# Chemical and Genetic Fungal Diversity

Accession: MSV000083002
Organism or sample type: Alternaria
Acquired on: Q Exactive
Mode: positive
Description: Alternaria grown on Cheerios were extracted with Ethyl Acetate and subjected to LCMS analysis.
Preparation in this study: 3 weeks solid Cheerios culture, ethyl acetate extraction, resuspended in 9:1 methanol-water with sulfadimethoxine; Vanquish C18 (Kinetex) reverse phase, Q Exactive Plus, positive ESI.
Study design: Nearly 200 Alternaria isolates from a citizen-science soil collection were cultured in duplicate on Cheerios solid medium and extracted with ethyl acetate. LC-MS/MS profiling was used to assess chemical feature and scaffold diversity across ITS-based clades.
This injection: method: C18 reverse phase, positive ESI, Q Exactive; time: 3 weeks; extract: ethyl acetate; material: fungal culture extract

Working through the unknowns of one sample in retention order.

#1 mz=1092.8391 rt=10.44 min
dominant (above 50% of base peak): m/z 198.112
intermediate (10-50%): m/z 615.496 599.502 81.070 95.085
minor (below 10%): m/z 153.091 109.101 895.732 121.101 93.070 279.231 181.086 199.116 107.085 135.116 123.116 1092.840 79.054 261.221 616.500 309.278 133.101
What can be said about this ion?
Fragments with one fitting formula: 153.091 C9H13O2+, 109.101 C8H13+, 95.085 C7H11+, 81.070 C6H9+.

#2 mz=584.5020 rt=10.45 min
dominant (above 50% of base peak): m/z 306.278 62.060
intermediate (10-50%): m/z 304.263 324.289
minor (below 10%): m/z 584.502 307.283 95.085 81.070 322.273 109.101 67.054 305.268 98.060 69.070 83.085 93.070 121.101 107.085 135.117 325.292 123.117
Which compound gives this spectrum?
Ion C38H66NO3+, likely [M+H]+ of C38H65NO3; structure open. Confidence 0.71.
Structure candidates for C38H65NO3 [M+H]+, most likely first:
0.10 CCC=CCC=CCC=CCCCCCCCC(=O)OCCNC(=O)CCCCCCCC=CCC=CCCCCC (in silico)
0.05 CCC=CCC=CCC=CCCCCCCCC(=O)N(CCO)C(=O)CCCCCCCC=CCC=CCCCCC (in silico)
0.85 something else
Fragment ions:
62.060: C2H8NO+
67.054: C5H7+
81.070: C6H9+
95.085: C7H11+
109.101: C8H13+
304.263: C20H34NO+
306.278: C20H36NO+
322.273: C20H36NO2+
324.289: C20H38NO2+
584.502: precursor

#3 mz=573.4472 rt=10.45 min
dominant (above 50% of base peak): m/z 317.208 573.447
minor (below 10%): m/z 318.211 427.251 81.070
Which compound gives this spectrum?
Ion formula probably C34H62NaO5+. A better scan would help confirm this. Confidence 0.74.
Fragment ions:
317.208: C18H30NaO3+
573.447: precursor

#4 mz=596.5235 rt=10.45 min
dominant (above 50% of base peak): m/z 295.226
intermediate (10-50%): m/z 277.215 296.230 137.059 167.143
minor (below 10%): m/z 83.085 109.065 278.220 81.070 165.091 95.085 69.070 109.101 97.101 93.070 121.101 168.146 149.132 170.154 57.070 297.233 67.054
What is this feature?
Ion C36H70NO5+, likely [M+NH4]+ of C36H66O5; structure open. A better scan would help confirm this. Confidence 0.89.
Fragment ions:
81.070: C6H9+
83.085: C6H11+
109.065: C7H9O+
137.059: C8H9O2+
165.091: C10H13O2+
167.143: C11H19O+
277.215: C18H29O2+
295.226: C18H31O3+

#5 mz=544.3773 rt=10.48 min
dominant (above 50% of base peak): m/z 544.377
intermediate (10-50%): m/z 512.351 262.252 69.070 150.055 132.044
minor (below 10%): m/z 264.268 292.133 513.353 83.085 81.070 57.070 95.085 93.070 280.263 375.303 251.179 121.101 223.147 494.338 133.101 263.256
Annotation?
Mass differences fit CH4O to 512.351. Formula candidates: C36H50NO3+ 0.81. If C36H50NO3+: fragment formulas: 512.351 C35H46NO2+, 375.303 C28H39+, 292.133 C19H18NO2+, 280.263 C18H34NO+, 264.268 C18H34N+, 262.252 C18H32N+, 251.179 C19H23+, 223.147 C17H19+, 150.055 C8H8NO2+, 132.044 C8H6NO+, 95.085 C7H11+, 93.070 C7H9+, 83.085 C6H11+, 81.070 C6H9+, 69.070 C5H9+, 57.070 C4H9+.

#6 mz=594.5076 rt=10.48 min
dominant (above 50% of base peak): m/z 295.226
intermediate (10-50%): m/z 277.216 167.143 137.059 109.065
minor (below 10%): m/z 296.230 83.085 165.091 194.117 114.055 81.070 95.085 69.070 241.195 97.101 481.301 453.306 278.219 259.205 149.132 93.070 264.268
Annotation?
Ion C36H68NO5+, likely [M+NH4]+ of C36H64O5; structure open. Confidence 0.80.
Fragment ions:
83.085: C6H11+
109.065: C7H9O+
137.059: C8H9O2+
165.091: C10H13O2+
167.143: C11H19O+
194.117: C11H16NO2+
277.216: C18H29O2+
295.226: C18H31O3+

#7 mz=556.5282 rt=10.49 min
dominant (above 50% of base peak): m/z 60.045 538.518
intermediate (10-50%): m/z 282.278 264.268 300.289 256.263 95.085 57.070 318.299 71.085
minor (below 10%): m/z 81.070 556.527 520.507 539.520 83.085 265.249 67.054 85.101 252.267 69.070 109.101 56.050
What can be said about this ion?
Probably Cer 34:0;O3, C34H69NO4, as [M+H]+. Confidence 0.71.
Fragment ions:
56.050: C3H6N+
57.070: C4H9+
60.045: C2H6NO+
67.054: C5H7+
69.070: C5H9+
71.085: C5H11+
81.070: C6H9+
83.085: C6H11+
85.101: C6H13+
95.085: C7H11+
109.101: C8H13+
252.267: C17H34N+
256.263: C16H34NO+
264.268: C18H34N+
282.278: C18H36NO+
300.289: C18H38NO2+
318.299: C18H40NO3+
520.507: C34H66NO2+
538.518: C34H68NO3+
556.527: precursor

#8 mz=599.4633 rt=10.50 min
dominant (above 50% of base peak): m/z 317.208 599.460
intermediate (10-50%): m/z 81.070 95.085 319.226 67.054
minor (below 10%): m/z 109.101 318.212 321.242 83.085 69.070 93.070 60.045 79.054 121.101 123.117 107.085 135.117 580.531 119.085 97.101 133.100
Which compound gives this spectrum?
Ion formula probably C36H64NaO5+.
Fragment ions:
67.054: C5H7+
69.070: C5H9+
79.054: C6H7+
81.070: C6H9+
83.085: C6H11+
93.070: C7H9+
95.085: C7H11+
107.085: C8H11+
109.101: C8H13+
123.117: C9H15+
135.117: C10H15+
317.208: C18H30NaO3+
319.226: C20H31O3+
321.242: C20H33O3+
599.460: precursor

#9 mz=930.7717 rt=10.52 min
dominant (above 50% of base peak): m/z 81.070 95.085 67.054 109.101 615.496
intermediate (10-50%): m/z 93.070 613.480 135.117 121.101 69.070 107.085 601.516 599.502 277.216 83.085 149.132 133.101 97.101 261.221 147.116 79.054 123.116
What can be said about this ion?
Ion C57H104NO8+, likely [M+NH4]+ of C57H100O8; structure open. Confidence 0.88.
Fragment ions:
67.054: C5H7+
69.070: C5H9+
79.054: C6H7+
81.070: C6H9+
83.085: C6H11+
93.070: C7H9+
95.085: C7H11+
97.101: C7H13+
107.085: C8H11+
109.101: C8H13+
123.116: C9H15+
135.117: C10H15+
147.116: C11H15+
149.132: C11H17+
261.221: C18H29O+
277.216: C18H29O2+
599.502: C39H67O4+
601.516: C39H69O4+
613.480: C39H65O5+
615.496: C39H67O5+

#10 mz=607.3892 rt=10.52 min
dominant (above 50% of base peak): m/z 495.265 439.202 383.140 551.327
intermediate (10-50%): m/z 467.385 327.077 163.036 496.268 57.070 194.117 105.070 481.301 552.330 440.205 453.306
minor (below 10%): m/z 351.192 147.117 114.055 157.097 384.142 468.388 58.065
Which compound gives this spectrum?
Ion C38H56O4P+, likely [M+H]+ of C38H55O4P; structure open. Class: Organic phosphoric acids and derivatives. A better scan would help confirm this. Confidence 0.79.
Structure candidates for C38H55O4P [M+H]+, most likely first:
0.14 CC(C)(C)c1ccc(OP(=O)(Oc2ccc(C(C)(C)C)cc2C(C)(C)C)Oc2ccc(C(C)(C)C)cc2C(C)(C)C)cc1 (in silico)
0.86 something else
Fragment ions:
57.070: C4H9+
105.070: C8H9+
147.117: C11H15+
327.077: C18H16O4P+
383.140: C22H24O4P+
439.202: C26H32O4P+
495.265: C30H40O4P+
551.327: C34H48O4P+

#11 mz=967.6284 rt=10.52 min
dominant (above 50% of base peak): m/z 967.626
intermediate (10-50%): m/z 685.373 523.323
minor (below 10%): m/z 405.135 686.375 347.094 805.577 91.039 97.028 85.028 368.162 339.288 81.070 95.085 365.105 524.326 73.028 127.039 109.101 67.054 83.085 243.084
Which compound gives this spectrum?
Mass differences fit C6H10O5 to 805.577. Fragments with one fitting formula: 97.028 C5H5O2+, 91.039 C3H7O3+, 85.028 C4H5O2+, 81.070 C6H9+.

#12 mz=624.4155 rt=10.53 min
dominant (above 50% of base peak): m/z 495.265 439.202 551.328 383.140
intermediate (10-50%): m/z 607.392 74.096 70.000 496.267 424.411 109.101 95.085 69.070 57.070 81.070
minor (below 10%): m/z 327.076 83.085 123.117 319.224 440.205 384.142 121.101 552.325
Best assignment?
Ion formula probably C38H59NO4P+. Confidence 0.64.
Fragment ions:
57.070: C4H9+
69.070: C5H9+
81.070: C6H9+
83.085: C6H11+
95.085: C7H11+
109.101: C8H13+
123.117: C9H15+
383.140: C22H24O4P+
439.202: C26H32O4P+
495.265: C30H40O4P+
551.328: C34H48O4P+

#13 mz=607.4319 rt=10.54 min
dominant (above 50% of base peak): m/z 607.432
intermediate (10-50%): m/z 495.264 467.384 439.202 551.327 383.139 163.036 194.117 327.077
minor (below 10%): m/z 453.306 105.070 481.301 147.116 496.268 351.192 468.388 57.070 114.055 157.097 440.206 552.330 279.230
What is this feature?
Ion formula probably C37H60NaO5+. A better scan would help confirm this.

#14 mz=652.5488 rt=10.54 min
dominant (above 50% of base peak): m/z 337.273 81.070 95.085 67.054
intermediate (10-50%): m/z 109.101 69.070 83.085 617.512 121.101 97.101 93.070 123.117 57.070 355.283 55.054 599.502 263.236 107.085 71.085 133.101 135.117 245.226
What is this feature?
Ion formula probably C39H74NO6+.
Fragment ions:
55.054: C4H7+
57.070: C4H9+
67.054: C5H7+
69.070: C5H9+
71.085: C5H11+
81.070: C6H9+
83.085: C6H11+
93.070: C7H9+
95.085: C7H11+
97.101: C7H13+
107.085: C8H11+
109.101: C8H13+
123.117: C9H15+
135.117: C10H15+
245.226: C18H29+
263.236: C18H31O+
337.273: C21H37O3+
355.283: C21H39O4+
599.502: C39H67O4+
617.512: C39H69O5+

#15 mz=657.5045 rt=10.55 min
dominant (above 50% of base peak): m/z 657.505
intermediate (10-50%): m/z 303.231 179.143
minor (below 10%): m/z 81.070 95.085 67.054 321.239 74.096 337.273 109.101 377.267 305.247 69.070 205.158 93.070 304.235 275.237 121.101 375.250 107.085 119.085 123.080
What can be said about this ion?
Ion formula probably C39H70NaO6+.
Fragment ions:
67.054: C5H7+
69.070: C5H9+
81.070: C6H9+
93.070: C7H9+
95.085: C7H11+
107.085: C8H11+
109.101: C8H13+
119.085: C9H11+
123.080: C8H11O+
179.143: C12H19O+
205.158: C14H21O+
275.237: C19H31O+
303.231: C20H31O2+
305.247: C20H33O2+
321.239: C18H34NaO3+
337.273: C21H37O3+
375.250: C21H36NaO4+
657.505: precursor

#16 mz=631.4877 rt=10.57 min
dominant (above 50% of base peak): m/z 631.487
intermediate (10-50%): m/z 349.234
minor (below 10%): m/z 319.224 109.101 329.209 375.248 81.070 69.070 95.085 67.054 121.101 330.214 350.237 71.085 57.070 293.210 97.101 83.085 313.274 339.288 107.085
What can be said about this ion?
Ion formula probably C37H68NaO6+.
Fragment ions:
57.070: C4H9+
67.054: C5H7+
69.070: C5H9+
71.085: C5H11+
81.070: C6H9+
83.085: C6H11+
95.085: C7H11+
97.101: C7H13+
107.085: C8H11+
109.101: C8H13+
293.210: C18H29O3+
319.224: C18H32NaO3+
329.209: C21H29O3+
339.288: C21H39O3+
349.234: C19H34NaO4+
631.487: precursor

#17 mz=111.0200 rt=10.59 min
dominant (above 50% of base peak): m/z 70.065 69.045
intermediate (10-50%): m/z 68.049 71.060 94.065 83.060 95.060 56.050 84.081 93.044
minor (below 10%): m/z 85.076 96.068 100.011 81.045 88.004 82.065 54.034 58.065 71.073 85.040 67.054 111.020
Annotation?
No annotation.

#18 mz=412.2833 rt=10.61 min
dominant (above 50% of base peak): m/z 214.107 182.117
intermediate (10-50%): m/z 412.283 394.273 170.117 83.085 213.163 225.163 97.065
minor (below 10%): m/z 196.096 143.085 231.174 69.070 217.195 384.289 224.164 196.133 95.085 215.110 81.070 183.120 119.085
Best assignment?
The ion is C26H38NO3+. Class: Prenol lipids. Confidence 0.99.
Fragment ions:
69.070: C5H9+
81.070: C6H9+
83.085: C6H11+
95.085: C7H11+
97.065: C6H9O+
119.085: C9H11+
143.085: C11H11+
170.117: C9H16NO2+
182.117: C10H16NO2+
196.096: C10H14NO3+
196.133: C11H18NO2+
213.163: C16H21+
217.195: C16H25+
224.164: C13H22NO2+
225.163: C17H21+
231.174: C16H23O+
384.289: C25H38NO2+
394.273: C26H36NO2+
412.283: precursor

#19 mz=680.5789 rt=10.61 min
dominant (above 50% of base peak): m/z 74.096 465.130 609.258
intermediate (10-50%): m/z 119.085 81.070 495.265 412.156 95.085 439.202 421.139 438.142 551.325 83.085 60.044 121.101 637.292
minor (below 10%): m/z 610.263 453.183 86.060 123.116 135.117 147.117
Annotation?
Ion formula probably C41H78NO6+. A better scan would help confirm this. Much of the strong signal is not assigned to this ion.

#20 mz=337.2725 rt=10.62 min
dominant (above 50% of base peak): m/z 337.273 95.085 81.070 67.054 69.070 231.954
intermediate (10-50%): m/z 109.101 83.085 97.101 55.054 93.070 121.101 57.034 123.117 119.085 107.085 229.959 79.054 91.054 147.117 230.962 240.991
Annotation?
A weak lead: MG 18:2, C21H38O4, [M+H-H2O]+. Confidence 0.69.
Fragment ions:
55.054: C4H7+
57.034: C3H5O+
67.054: C5H7+
69.070: C5H9+
79.054: C6H7+
81.070: C6H9+
83.085: C6H11+
91.054: C7H7+
93.070: C7H9+
95.085: C7H11+
97.101: C7H13+
107.085: C8H11+
109.101: C8H13+
119.085: C9H11+
123.117: C9H15+
147.117: C11H15+
337.273: precursor

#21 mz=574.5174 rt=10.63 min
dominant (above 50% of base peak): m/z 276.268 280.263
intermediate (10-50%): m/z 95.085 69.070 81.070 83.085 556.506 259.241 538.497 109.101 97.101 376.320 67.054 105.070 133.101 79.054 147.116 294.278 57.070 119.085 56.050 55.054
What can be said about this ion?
Probably Cer 37:4;O2, C37H67NO3, as [M+H]+. Confidence 0.79.
Fragment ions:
55.054: C4H7+
56.050: C3H6N+
57.070: C4H9+
67.054: C5H7+
69.070: C5H9+
79.054: C6H7+
81.070: C6H9+
83.085: C6H11+
95.085: C7H11+
97.101: C7H13+
105.070: C8H9+
109.101: C8H13+
119.085: C9H11+
147.116: C11H15+
259.241: C19H31+
276.268: C19H34N+
280.263: C18H34NO+
294.278: C19H36NO+
376.320: C24H42NO2+
538.497: C37H64NO+
556.506: C37H66NO2+

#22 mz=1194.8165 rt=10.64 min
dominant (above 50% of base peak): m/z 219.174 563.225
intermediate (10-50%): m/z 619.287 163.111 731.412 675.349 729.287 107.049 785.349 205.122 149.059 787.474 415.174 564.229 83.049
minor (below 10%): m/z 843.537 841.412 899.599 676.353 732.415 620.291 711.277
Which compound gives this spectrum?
Likely Antioxidant 1010, CC(C)(C)c1cc(CCC(=O)OCC(COC(=O)CCc2cc(C(C)(C)C)c(O)c(C(C)(C)C)c2)(COC(=O)CCc2cc(C(C)(C)C)c(O)c(C(C)(C)C)c2)COC(=O)CCc2cc(C(C)(C)C)c(O)c(C(C)(C)C)c2)cc(C(C)(C)C)c1O (C73H108O12, [M+NH4]+). Confidence 0.84.
Structure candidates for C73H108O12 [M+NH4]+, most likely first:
0.84 Antioxidant 1010, CC(C)(C)c1cc(CCC(=O)OCC(COC(=O)CCc2cc(C(C)(C)C)c(O)c(C(C)(C)C)c2)(COC(=O)CCc2cc(C(C)(C)C)c(O)c(C(C)(C)C)c2)COC(=O)CCc2cc(C(C)(C)C)c(O)c(C(C)(C)C)c2)cc(C(C)(C)C)c1O
0.16 something else
Fragment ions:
83.049: C5H7O+
107.049: C7H7O+ hydroxybenzyl
149.059: C9H9O2+
163.111: C11H15O+
205.122: C13H17O2+
219.174: C15H23O+
415.174: C23H27O7+
675.349: C40H51O9+
729.287: C41H45O12+
731.412: C44H59O9+
785.349: C45H53O12+
787.474: C48H67O9+
841.412: C49H61O12+
843.537: C52H75O9+
899.599: C56H83O9+
